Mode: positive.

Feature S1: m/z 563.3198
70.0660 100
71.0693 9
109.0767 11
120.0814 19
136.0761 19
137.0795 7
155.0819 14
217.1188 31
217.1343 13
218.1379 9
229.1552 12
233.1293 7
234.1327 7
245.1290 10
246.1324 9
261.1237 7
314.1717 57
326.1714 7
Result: By mass alone: 155.0819 C7H11N2O2+, 136.0761 C8H10NO+, 120.0814 C8H10N+, 109.0767 C6H9N2+. Often a marker: 136.0761 (tyrosine immonium), 120.0814 (phenylalanine immonium); isomers are possible. Eluted at 10.0 min.

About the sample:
Organism or sample type: Pseudomonas plecoglossicida
Acquired on: Q Exactive
Study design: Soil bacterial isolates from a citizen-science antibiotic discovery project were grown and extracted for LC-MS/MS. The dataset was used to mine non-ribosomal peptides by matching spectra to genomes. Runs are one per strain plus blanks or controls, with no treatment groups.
Preparation in this study: Strains cultured, extracted and analyzed by LC-MS/MS on a Q Exactive.
Strain: YNA158
Data set: Tiny Earth JGI strains Batch 1
Tags: Tiny Earth, JGI, Antibiotic Discovery
Repository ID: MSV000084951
